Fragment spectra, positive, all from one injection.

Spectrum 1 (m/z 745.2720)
* mz[204.0659] = 28 = C11H10NO3+
* mz[243.1126] = 14 = C14H15N2O2+
* mz[285.1245] = 100 = C16H17N2O3+
* mz[286.1264] = 18
* mz[287.1267] = 4
* mz[301.1200] = 7
* mz[303.1346] = 84 = C16H19N2O4+
* mz[304.1387] = 17
* mz[339.1351] = 11 = C19H19N2O4+
* mz[411.1216] = 6
* mz[443.1418] = 6 = C17H23N4O10+
-> Ion C38H41N4O12+, likely [M+H]+ of C38H40N4O12; structure open. (p = 0.81). Retention time: 5.1 min.
Candidates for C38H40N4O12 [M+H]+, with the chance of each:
- COC(=O)C1C(=O)c2c([nH]c(Cc3[nH]c(C=O)c(C)c3CCOC(=O)CC(=O)O)c2C)C1c1[nH]c(C=C2NC(=O)C(C3CO3)=C2C)c(C)c1CCC(=O)O (in silico) 19%
- something else 81%

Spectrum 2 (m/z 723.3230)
* mz[150.0938] = 7
* mz[196.1002] = 5
* mz[204.0650] = 29 = C11H10NO3+
* mz[205.0702] = 5
* mz[208.0970] = 64 = C11H14NO3+
* mz[209.1013] = 5
* mz[226.1073] = 100 = C11H16NO4+
* mz[227.1109] = 10
* mz[301.1198] = 6
* mz[309.1231] = 10 = C18H17N2O3+
* mz[319.1362] = 6
* mz[339.0973] = 11 = C18H15N2O5+
* mz[340.0977] = 5
* mz[341.1532] = 8 = C24H21O2+
* mz[357.1113] = 6 = C23H17O4+
* mz[369.0614] = 14
* mz[371.1269] = 18 = C24H19O4+
* mz[372.1257] = 8 = C11H22N3O11+
* mz[488.1836] = 4
* mz[496.1692] = 8
* mz[520.2064] = 5 = C28H30N3O7+
* mz[528.1962] = 6 = C26H30N3O9+
-> Ion formula probably C37H47N4O11+. Another ion of the same compound would help confirm this. (p = 0.50). Retention time: 5.1 min.

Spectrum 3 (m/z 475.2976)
* mz[251.0461] = 97 = C12H12O4P+
* mz[252.0501] = 12
* mz[307.1073] = 100
* mz[308.1101] = 17
* mz[363.1713] = 88 = C20H28O4P+
* mz[364.1740] = 27
* mz[419.2388] = 9
* mz[420.2408] = 5
-> Ion C28H44O4P+, likely [M+H]+ of C28H43O4P; structure open. (p = 0.90). Retention time: 8.4 min.
Candidates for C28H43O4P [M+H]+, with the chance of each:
- bis(2,4-ditert-butylphenyl) hydrogen phosphate, CC(C)(C)c1ccc(OP(=O)(O)Oc2ccc(C(C)(C)C)cc2C(C)(C)C)c(C(C)(C)C)c1 30%
- bis(2,6-ditert-butylphenyl) hydrogen phosphate, CC(C)(C)c1cccc(C(C)(C)C)c1OP(=O)(O)Oc1c(C(C)(C)C)cccc1C(C)(C)C 7%
- CC(C)(C)CC(C)(C)c1ccc(OP(=O)(O)Oc2ccc(C(C)(C)CC(C)(C)C)cc2)cc1 4%
- bis(3,5-ditert-butylphenyl) hydrogen phosphate, CC(C)(C)c1cc(OP(=O)(O)Oc2cc(C(C)(C)C)cc(C(C)(C)C)c2)cc(C(C)(C)C)c1 3%
- something else 56%

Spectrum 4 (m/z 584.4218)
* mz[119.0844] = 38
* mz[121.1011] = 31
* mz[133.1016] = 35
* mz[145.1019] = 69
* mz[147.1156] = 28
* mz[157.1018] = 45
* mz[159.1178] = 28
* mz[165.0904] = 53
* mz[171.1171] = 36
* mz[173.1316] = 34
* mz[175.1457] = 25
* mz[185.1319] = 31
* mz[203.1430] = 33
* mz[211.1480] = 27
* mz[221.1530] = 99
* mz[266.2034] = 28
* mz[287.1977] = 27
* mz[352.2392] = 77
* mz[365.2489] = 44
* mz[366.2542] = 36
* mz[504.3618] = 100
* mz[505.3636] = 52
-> Fragments with one fitting formula: 171.1171 C13H15+, 157.1018 C12H13+, 145.1019 C11H13+, 133.1016 C10H13+, 121.1011 C9H13+. No confident formula. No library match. Retention time: 9.4 min.

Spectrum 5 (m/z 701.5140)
* mz[109.1060] = 6
* mz[123.1152] = 5
* mz[177.1656] = 6
* mz[183.0410] = 14 = C5H12O5P+
* mz[263.2402] = 7
* mz[313.2750] = 14 = C19H37O3+
* mz[337.2747] = 7 = C21H37O3+
* mz[575.5034] = 100 = C37H67O4+
* mz[576.5059] = 50
* mz[577.5028] = 6
-> Tentatively 1-palmitoyl-2-linoleoyl-glycero-3-phosphoethanol, CCCCCC=CCC=CCCCCCCCC(=O)OC(COC(=O)CCCCCCCCCCCCCCC)COP(=O)(O)OCC or a related isomer (C39H73O8P, [M+H]+). Likely class: Glycerophospholipids. (p = 0.55). Retention time: 8.3 min.
Candidates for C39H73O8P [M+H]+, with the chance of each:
- 1-palmitoyl-2-linoleoyl-glycero-3-phosphoethanol, CCCCCC=CCC=CCCCCCCCC(=O)OC(COC(=O)CCCCCCCCCCCCCCC)COP(=O)(O)OCC 55%
- CCCCCC=CCC=CCCCCCCCC(=O)OCC(COP(=O)(O)OCC)OC(=O)CCCCCCCCCCCCCCC 13%
- CCCCCC=CCC=CCCCCCCCC(=O)OC(COC(=O)C(C)CCCCCCCCCCCCC)COP(=O)(O)OCC 3%
- something else 29%

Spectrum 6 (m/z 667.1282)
* mz[147.0445] = 11 = C9H7O2+
* mz[230.0573] = 30 = C13H10O4+•
* mz[231.0626] = 4
* mz[259.0621] = 4
* mz[330.0352] = 6
* mz[345.0606] = 100 = C17H13O8+
* mz[346.0641] = 19
* mz[622.0303] = 26
* mz[623.0300] = 5
-> Ion formula probably C32H27O16+. (p = 0.67). Retention time: 5.4 min.

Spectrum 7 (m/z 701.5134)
* mz[123.1172] = 6 = C9H15+
* mz[183.0402] = 10
* mz[239.2384] = 6
* mz[263.2347] = 6
* mz[313.2734] = 8 = C19H37O3+
* mz[337.2732] = 4 = C21H37O3+
* mz[575.5036] = 100 = C37H67O4+
* mz[576.5058] = 42
* mz[577.5124] = 5
-> Tentatively 1-palmitoyl-2-linoleoyl-glycero-3-phosphoethanol, CCCCCC=CCC=CCCCCCCCC(=O)OC(COC(=O)CCCCCCCCCCCCCCC)COP(=O)(O)OCC or a related isomer (C39H73O8P, [M+H]+). (p = 0.55). Retention time: 9.3 min.
Candidates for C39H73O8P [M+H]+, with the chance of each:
- 1-palmitoyl-2-linoleoyl-glycero-3-phosphoethanol, CCCCCC=CCC=CCCCCCCCC(=O)OC(COC(=O)CCCCCCCCCCCCCCC)COP(=O)(O)OCC 55%
- CCCCCC=CCC=CCCCCCCCC(=O)OCC(COP(=O)(O)OCC)OC(=O)CCCCCCCCCCCCCCC 13%
- CCCCCC=CCC=CCCCCCCCC(=O)OC(COC(=O)C(C)CCCCCCCCCCCCC)COP(=O)(O)OCC 3%
- something else 29%

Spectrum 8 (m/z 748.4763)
* mz[137.0597] = 13 = C8H9O2+
* mz[195.0038] = 7
* mz[231.1730] = 5
* mz[249.1829] = 18
* mz[277.1800] = 100 = C17H25O3+
* mz[278.1817] = 14
* mz[295.1876] = 7
* mz[313.2747] = 22 = C19H37O3+
* mz[314.2791] = 7
* mz[320.2227] = 9 = C19H30NO3+
* mz[351.2153] = 17
* mz[352.2204] = 5
* mz[577.5186] = 15 = C37H69O4+
* mz[578.5174] = 6
* mz[589.4459] = 90 = C36H61O6+
* mz[590.4483] = 36
* mz[591.4480] = 5
* mz[607.4589] = 32 = C36H63O7+
* mz[608.4601] = 13
* mz[730.4659] = 8 = C38H69NO10P+
* mz[731.4636] = 5
* mz[748.4753] = 8 = C38H71NO11P+ (precursor)
-> Ion formula probably C38H71NO11P+. (p = 0.59). Retention time: 8.4 min.

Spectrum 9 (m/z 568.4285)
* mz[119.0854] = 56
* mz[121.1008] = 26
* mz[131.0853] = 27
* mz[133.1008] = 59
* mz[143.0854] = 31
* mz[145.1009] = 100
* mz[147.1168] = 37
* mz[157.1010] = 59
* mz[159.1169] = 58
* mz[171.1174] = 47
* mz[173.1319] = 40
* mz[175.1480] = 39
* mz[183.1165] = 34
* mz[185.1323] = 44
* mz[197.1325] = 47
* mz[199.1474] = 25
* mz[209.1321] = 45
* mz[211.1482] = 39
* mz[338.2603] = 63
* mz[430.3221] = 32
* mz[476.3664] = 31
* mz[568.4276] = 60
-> Fragments with one fitting formula: 173.1319 C13H17+, 171.1174 C13H15+, 159.1169 C12H15+, 157.1010 C12H13+, 147.1168 C11H15+, 145.1009 C11H13+, 143.0854 C11H11+, 133.1008 C10H13+, 131.0853 C10H11+, 121.1008 C9H13+, 119.0854 C9H11+. Ranked ion formulas (unconfirmed): C36H59NO2P+, score 0.14. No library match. Retention time: 9.7 min.

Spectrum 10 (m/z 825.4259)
* mz[145.0502] = 6 = C6H9O4+
* mz[285.1851] = 13 = C19H25O2+
* mz[379.2991] = 10 = C27H39O+
* mz[397.3101] = 100 = C27H41O2+
* mz[398.3127] = 32
* mz[407.3307] = 4 = C29H43O+
* mz[415.3214] = 26 = C27H43O3+
* mz[416.3255] = 7
* mz[447.2379] = 5 = C25H35O7+
-> Ion C42H65O16+, likely [M+H]+ of C42H64O16; structure open. (p = 0.79). Retention time: 4.9 min.

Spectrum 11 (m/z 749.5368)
* mz[95.0863] = 6 = C7H11+
* mz[97.1013] = 4 = C7H13+
* mz[109.1003] = 4 = C8H13+
* mz[148.9970] = 6
* mz[184.0748] = 4
* mz[195.0025] = 10
* mz[239.2310] = 7
* mz[313.2704] = 7
* mz[339.2804] = 5
* mz[575.5063] = 6
* mz[576.5059] = 6
* mz[577.4393] = 4
* mz[577.5211] = 100 = C37H69O4+
* mz[578.5200] = 37
* mz[579.5222] = 6
* mz[605.5500] = 22 = C39H73O4+
* mz[606.5485] = 10
* mz[746.4780] = 7
* mz[747.5071] = 6
* mz[749.5364] = 44 = C40H78O10P+ (precursor)
-> Ion formula probably C40H78O10P+. Retention time: 8.9 min.

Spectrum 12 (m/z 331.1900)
* mz[149.0606] = 28 = C9H9O2+
* mz[163.0746] = 7 = C10H11O2+
* mz[173.0575] = 15
* mz[183.0792] = 9
* mz[187.0753] = 8 = C12H11O2+
* mz[191.1061] = 33 = C12H15O2+
* mz[197.0943] = 13
* mz[203.1067] = 15 = C13H15O2+
* mz[205.1240] = 11
* mz[215.1063] = 100 = C14H15O2+
* mz[216.1080] = 19
* mz[217.1233] = 19 = C14H17O2+
* mz[225.1282] = 34 = C16H17O+
* mz[227.1402] = 7
* mz[229.1227] = 19 = C15H17O2+
* mz[243.1371] = 34 = C16H19O2+
* mz[245.1543] = 11 = C16H21O2+
* mz[267.1722] = 41
* mz[268.1798] = 8
* mz[285.1850] = 90 = C19H25O2+
* mz[286.1870] = 10
* mz[331.1907] = 7 = C20H27O4+ (precursor)
-> Tentatively Carnosol, CC(C)c1cc2c(c(O)c1O)C13CCCC(C)(C)C1CC2OC3=O or a related isomer (C20H26O4, [M+H]+). Likely class: Prenol lipids. (p = 0.56). Retention time: 6.6 min.
Candidates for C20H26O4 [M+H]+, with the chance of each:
- Carnosol, CC(C)c1cc2c(c(O)c1O)C13CCCC(C)(C)C1CC2OC3=O 25%
- CC(C)c1cc(O)c2c(c1O)C1CC3C(C)(C)CCCC23C(=O)O1 6%
- CC(C)c1cc2c(c(O)c1O)C1C3CCC(C)(C)C1CC2OC3=O 5%
- CC(C)c1cc2c(c(O)c1O)C1(C(=O)O)CCCC3(C)CC31CC2 4%
- something else 60%

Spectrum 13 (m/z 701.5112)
* mz[95.0873] = 6
* mz[109.1034] = 4
* mz[121.1005] = 4 = C9H13+
* mz[183.0421] = 10 = C5H12O5P+
* mz[239.2378] = 6 = C16H31O+
* mz[263.2359] = 8
* mz[313.2752] = 11
* mz[337.2774] = 6
* mz[573.4860] = 6 = C37H65O4+
* mz[575.5026] = 100 = C37H67O4+
* mz[576.5076] = 45
* mz[577.5146] = 8
-> Tentatively 1-palmitoyl-2-linoleoyl-glycero-3-phosphoethanol, CCCCCC=CCC=CCCCCCCCC(=O)OC(COC(=O)CCCCCCCCCCCCCCC)COP(=O)(O)OCC or a related isomer (C39H73O8P, [M+H]+). (p = 0.55). Retention time: 9.4 min.
Candidates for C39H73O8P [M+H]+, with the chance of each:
- 1-palmitoyl-2-linoleoyl-glycero-3-phosphoethanol, CCCCCC=CCC=CCCCCCCCC(=O)OC(COC(=O)CCCCCCCCCCCCCCC)COP(=O)(O)OCC 55%
- CCCCCC=CCC=CCCCCCCCC(=O)OCC(COP(=O)(O)OCC)OC(=O)CCCCCCCCCCCCCCC 13%
- CCCCCC=CCC=CCCCCCCCC(=O)OC(COC(=O)C(C)CCCCCCCCCCCCC)COP(=O)(O)OCC 3%
- something else 29%

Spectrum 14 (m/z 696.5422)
* mz[95.0855] = 4 = C7H11+
* mz[135.1169] = 4 = C10H15+
* mz[239.2369] = 4 = C16H31O+
* mz[250.2527] = 10 = C17H32N+
* mz[262.2530] = 100 = C18H32N+
* mz[263.2558] = 19
* mz[272.2587] = 7 = C16H34NO2+
* mz[280.2612] = 10
* mz[516.4818] = 16
* mz[517.4849] = 8
* mz[518.4950] = 8 = C34H64NO2+
* mz[534.4947] = 7
* mz[573.4912] = 5
* mz[575.5041] = 45 = C37H67O4+
* mz[675.4503] = 4
* mz[696.5444] = 9 = C40H74NO8+ (precursor)
-> Tentatively the lipid HexCer 34:3;O2 (C40H73NO8, [M+H]+). (p = 0.62). Retention time: 10.0 min.

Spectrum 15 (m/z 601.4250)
* mz[119.0855] = 9 = C9H11+
* mz[121.1013] = 9 = C9H13+
* mz[133.1008] = 9 = C10H13+
* mz[145.1014] = 14 = C11H13+
* mz[147.0805] = 9 = C10H11O+
* mz[151.0755] = 12 = C9H11O2+
* mz[157.1015] = 9 = C12H13+
* mz[159.1165] = 11 = C12H15+
* mz[163.1119] = 8 = C11H15O+
* mz[165.0910] = 56 = C10H13O2+
* mz[171.1164] = 7 = C13H15+
* mz[181.1220] = 7 = C11H17O2+
* mz[187.1485] = 7 = C14H19+
* mz[203.1427] = 22 = C14H19O+
* mz[221.1535] = 100 = C14H21O2+
* mz[222.1570] = 15
* mz[247.1694] = 7 = C16H23O2+
* mz[287.2008] = 11 = C19H27O2+
* mz[340.2393] = 11 = C23H32O2+•
* mz[440.2929] = 7
* mz[583.4146] = 8 = C40H55O3+
* mz[601.4233] = 9 = C40H57O4+ (precursor)
-> Ion formula probably C40H57O4+. (p = 0.79). Retention time: 9.1 min.

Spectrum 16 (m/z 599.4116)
* mz[133.1034] = 7
* mz[145.1018] = 7 = C11H13+
* mz[147.0793] = 9
* mz[151.0761] = 8 = C9H11O2+
* mz[157.1012] = 9 = C12H13+
* mz[163.1126] = 9 = C11H15O+
* mz[165.0917] = 67 = C10H13O2+
* mz[166.0931] = 10
* mz[183.1197] = 10
* mz[203.1434] = 37 = C14H19O+
* mz[207.1361] = 9
* mz[211.1491] = 7 = C16H19+
* mz[221.1533] = 100 = C14H21O2+
* mz[222.1560] = 22
* mz[247.1700] = 19 = C16H23O2+
* mz[287.2010] = 19 = C19H27O2+
* mz[299.2010] = 8 = C20H27O2+
* mz[327.2383] = 9
* mz[391.2613] = 9
* mz[419.2925] = 9
* mz[519.3422] = 7
* mz[599.4084] = 50 = C40H55O4+ (precursor)
-> Ion formula probably C40H55O4+. Likely class: Prenol lipids. (p = 0.76). Retention time: 7.4 min.

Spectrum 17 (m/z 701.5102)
* mz[95.0845] = 6
* mz[183.0414] = 9 = C5H12O5P+
* mz[239.2369] = 6 = C16H31O+
* mz[263.2361] = 5 = C18H31O+
* mz[313.2740] = 10 = C19H37O3+
* mz[337.2752] = 5
* mz[573.4820] = 9
* mz[575.5041] = 100 = C37H67O4+
* mz[576.5076] = 45
* mz[577.5106] = 10
* mz[698.4510] = 11
* mz[698.9550] = 6
* mz[699.4651] = 4
-> Tentatively 1-palmitoyl-2-linoleoyl-glycero-3-phosphoethanol, CCCCCC=CCC=CCCCCCCCC(=O)OC(COC(=O)CCCCCCCCCCCCCCC)COP(=O)(O)OCC or a related isomer (C39H73O8P, [M+H]+). (p = 0.55). Retention time: 10.1 min.
Candidates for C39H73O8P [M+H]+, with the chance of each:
- 1-palmitoyl-2-linoleoyl-glycero-3-phosphoethanol, CCCCCC=CCC=CCCCCCCCC(=O)OC(COC(=O)CCCCCCCCCCCCCCC)COP(=O)(O)OCC 55%
- CCCCCC=CCC=CCCCCCCCC(=O)OCC(COP(=O)(O)OCC)OC(=O)CCCCCCCCCCCCCCC 13%
- CCCCCC=CCC=CCCCCCCCC(=O)OC(COC(=O)C(C)CCCCCCCCCCCCC)COP(=O)(O)OCC 3%
- something else 29%

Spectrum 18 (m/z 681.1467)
* mz[177.0521] = 9
* mz[260.0682] = 11 = C14H12O5+•
* mz[314.0378] = 6
* mz[329.0651] = 100 = C17H13O7+
* mz[330.0690] = 28
* mz[359.0774] = 12 = C18H15O8+
* mz[360.0790] = 6
* mz[681.1422] = 5 = C33H29O16+ (precursor)
-> Ion formula probably C33H29O16+. (p = 0.74). Retention time: 5.7 min.

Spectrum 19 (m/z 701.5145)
* mz[95.0869] = 7
* mz[133.1009] = 4 = C10H13+
* mz[155.0089] = 5
* mz[183.0395] = 12
* mz[239.2418] = 8
* mz[263.2351] = 7
* mz[313.2723] = 6
* mz[337.2745] = 7 = C21H37O3+
* mz[573.4933] = 5
* mz[575.5046] = 100 = C37H67O4+
* mz[576.5051] = 40
* mz[577.5063] = 8
-> Tentatively 1-palmitoyl-2-linoleoyl-glycero-3-phosphoethanol, CCCCCC=CCC=CCCCCCCCC(=O)OC(COC(=O)CCCCCCCCCCCCCCC)COP(=O)(O)OCC or a related isomer (C39H73O8P, [M+H]+). Likely class: Glycerophospholipids. (p = 0.55). Retention time: 8.7 min.
Candidates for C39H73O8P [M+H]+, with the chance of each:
- 1-palmitoyl-2-linoleoyl-glycero-3-phosphoethanol, CCCCCC=CCC=CCCCCCCCC(=O)OC(COC(=O)CCCCCCCCCCCCCCC)COP(=O)(O)OCC 55%
- CCCCCC=CCC=CCCCCCCCC(=O)OCC(COP(=O)(O)OCC)OC(=O)CCCCCCCCCCCCCCC 13%
- CCCCCC=CCC=CCCCCCCCC(=O)OC(COC(=O)C(C)CCCCCCCCCCCCC)COP(=O)(O)OCC 3%
- something else 29%

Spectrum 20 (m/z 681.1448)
* mz[177.0552] = 4 = C10H9O3+
* mz[260.0679] = 17 = C14H12O5+•
* mz[261.0724] = 4
* mz[329.0663] = 100 = C17H13O7+
* mz[330.0697] = 18
-> Ion formula probably C33H29O16+. (p = 0.74). Retention time: 5.7 min.

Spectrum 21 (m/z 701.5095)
* mz[123.1153] = 8
* mz[184.0724] = 11 = C9H12O4+•
* mz[239.2355] = 9
* mz[263.2371] = 8 = C18H31O+
* mz[313.2704] = 6
* mz[314.2834] = 6
* mz[573.4791] = 5
* mz[575.5043] = 100 = C37H67O4+
* mz[576.5060] = 39
* mz[577.5204] = 8 = C37H69O4+
-> Tentatively 1-palmitoyl-2-linoleoyl-glycero-3-phosphoethanol, CCCCCC=CCC=CCCCCCCCC(=O)OC(COC(=O)CCCCCCCCCCCCCCC)COP(=O)(O)OCC or a related isomer (C39H73O8P, [M+H]+). (p = 0.54). Retention time: 8.4 min.
Candidates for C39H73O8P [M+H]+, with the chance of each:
- 1-palmitoyl-2-linoleoyl-glycero-3-phosphoethanol, CCCCCC=CCC=CCCCCCCCC(=O)OC(COC(=O)CCCCCCCCCCCCCCC)COP(=O)(O)OCC 54%
- CCCCCC=CCC=CCCCCCCCC(=O)OCC(COP(=O)(O)OCC)OC(=O)CCCCCCCCCCCCCCC 13%
- CCCCCC=CCC=CCCCCCCCC(=O)OC(COC(=O)C(C)CCCCCCCCCCCCC)COP(=O)(O)OCC 3%
- something else 30%

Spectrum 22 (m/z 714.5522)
* mz[233.2249] = 5
* mz[245.2255] = 6 = C18H29+
* mz[250.2522] = 10 = C17H32N+
* mz[262.2529] = 100 = C18H32N+
* mz[263.2559] = 21
* mz[272.2599] = 6
* mz[280.2635] = 13 = C18H34NO+
* mz[504.4776] = 6 = C33H62NO2+
* mz[516.4776] = 28 = C34H62NO2+
* mz[517.4805] = 12
* mz[518.4921] = 8 = C34H64NO2+
* mz[534.4890] = 22 = C34H64NO3+
* mz[535.4916] = 9
* mz[696.5414] = 10 = C40H74NO8+
* mz[697.5452] = 5
-> Tentatively the lipid HexCer 34:2;O3 (C40H75NO9, [M+H]+). (p = 0.53). Retention time: 10.0 min.

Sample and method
Source given for the study: food metagenome
MS platform: maXis
Study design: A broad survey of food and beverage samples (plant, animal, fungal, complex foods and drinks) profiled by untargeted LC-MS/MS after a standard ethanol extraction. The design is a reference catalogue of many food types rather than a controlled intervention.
Food category: food_source_plant
Material: Spinach_raw
Extract: ethanol-water (19:1)
Method: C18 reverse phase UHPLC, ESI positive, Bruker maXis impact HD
Setting: solid material, frozen
Project: GFOP - Food - Beverage - Data set 1
Accession: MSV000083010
